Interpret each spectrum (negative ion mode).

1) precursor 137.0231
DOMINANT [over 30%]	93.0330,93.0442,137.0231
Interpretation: Reads as inorganic or metal-containing ion. A better scan would help confirm this. The spectrum may be mixed. Eluted at 10.3 min. CE 21.5.

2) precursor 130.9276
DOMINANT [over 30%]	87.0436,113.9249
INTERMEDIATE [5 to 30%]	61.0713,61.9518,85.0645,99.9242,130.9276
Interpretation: Reads as inorganic or metal-containing ion. The spectrum may be mixed. Eluted at 10.2 min. CE 21.5.

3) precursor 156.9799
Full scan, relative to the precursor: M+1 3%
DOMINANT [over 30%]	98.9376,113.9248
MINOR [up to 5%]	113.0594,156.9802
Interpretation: Reads as inorganic or metal-containing ion. Eluted at 10.2 min. CE 21.5.

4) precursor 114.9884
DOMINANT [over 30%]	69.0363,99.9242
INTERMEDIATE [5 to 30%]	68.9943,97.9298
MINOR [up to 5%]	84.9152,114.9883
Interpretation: Reads as inorganic or metal-containing ion. A better scan would help confirm this. The spectrum may be mixed. Eluted at 10.1 min. CE 21.5.

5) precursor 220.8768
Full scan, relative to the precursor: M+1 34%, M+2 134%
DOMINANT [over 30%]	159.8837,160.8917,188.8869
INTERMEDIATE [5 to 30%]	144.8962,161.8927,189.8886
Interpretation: Reads as inorganic or metal-containing ion. Eluted at 10.2 min. CE 21.5.

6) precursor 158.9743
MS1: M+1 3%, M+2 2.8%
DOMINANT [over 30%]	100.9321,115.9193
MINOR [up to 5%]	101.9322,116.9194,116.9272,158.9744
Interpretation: Reads as inorganic or metal-containing ion. Eluted at 10.2 min. CE 21.5.

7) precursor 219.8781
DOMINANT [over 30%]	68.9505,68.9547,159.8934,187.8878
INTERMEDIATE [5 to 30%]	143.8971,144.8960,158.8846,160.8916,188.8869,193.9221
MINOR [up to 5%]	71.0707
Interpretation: Reads as inorganic or metal-containing ion. Eluted at 10.2 min. CE 21.5.

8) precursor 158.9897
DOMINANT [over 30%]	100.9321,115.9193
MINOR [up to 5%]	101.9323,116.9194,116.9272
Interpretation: Reads as inorganic or metal-containing ion. The spectrum may be mixed. Eluted at 10.2 min. CE 21.5.

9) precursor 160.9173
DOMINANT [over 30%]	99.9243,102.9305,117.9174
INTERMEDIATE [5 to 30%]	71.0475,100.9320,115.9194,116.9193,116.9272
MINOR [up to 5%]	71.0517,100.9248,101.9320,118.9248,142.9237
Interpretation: Reads as inorganic or metal-containing ion. The spectrum may be mixed. Eluted at 10.2 min. CE 21.5.

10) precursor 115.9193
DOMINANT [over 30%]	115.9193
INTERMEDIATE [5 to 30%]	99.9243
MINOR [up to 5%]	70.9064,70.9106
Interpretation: Reads as inorganic or metal-containing ion. A better scan would help confirm this. Eluted at 10.2 min. CE 21.5.

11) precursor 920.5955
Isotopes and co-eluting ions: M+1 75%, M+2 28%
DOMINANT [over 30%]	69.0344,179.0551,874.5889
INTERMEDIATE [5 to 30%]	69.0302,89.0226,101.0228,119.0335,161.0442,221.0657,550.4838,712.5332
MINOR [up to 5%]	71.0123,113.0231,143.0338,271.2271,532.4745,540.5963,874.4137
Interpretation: Best ion formula, uncertain: C47H86NO16-. Eluted at 10.2 min. CE 21.5.
Assigned peaks: 69.0344 C4H5O-; 179.0551 C6H11O6-; 221.0657 C8H13O7-; 532.4745 C34H62NO3-; 550.4838 C34H64NO4-; 874.5889 C46H84NO14- loss of CH2O2

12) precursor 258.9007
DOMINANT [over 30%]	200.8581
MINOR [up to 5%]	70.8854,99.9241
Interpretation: Reads as inorganic or metal-containing ion. A better scan would help confirm this. Eluted at 10.3 min. CE 21.5.

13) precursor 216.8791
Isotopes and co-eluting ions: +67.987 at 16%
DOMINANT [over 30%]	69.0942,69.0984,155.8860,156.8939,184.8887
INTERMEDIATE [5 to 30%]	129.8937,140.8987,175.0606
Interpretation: Reads as inorganic or metal-containing ion. Eluted at 10.2 min. CE 21.5.

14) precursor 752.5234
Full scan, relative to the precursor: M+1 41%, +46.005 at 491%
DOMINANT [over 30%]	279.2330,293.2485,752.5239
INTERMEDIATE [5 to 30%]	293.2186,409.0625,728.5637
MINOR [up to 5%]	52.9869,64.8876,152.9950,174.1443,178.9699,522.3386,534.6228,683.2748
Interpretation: Best ion formula, uncertain: C42H75NO8P-. Eluted at 10.2 min. CE 21.5.
Assigned peaks: 152.9950 C3H6O5P-; 279.2330 C18H31O2-; 293.2485 C19H33O2-; 752.5239 C42H75NO8P- (precursor)

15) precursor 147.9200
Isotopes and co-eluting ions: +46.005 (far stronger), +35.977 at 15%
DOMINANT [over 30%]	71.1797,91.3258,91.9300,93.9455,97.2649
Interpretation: Reads as inorganic or metal-containing ion. A better scan would help confirm this. Eluted at 10.2 min. CE 21.5.

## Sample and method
Organism: Solanum lycopersicum
Acquired on: Thermo Q Exactive Plus Orbitrap
Strain: Moneymaker
Material: roots
Method: C30 reversed phase, negative mode
Treatment: hypoxia (48 h waterlogging)
Extract: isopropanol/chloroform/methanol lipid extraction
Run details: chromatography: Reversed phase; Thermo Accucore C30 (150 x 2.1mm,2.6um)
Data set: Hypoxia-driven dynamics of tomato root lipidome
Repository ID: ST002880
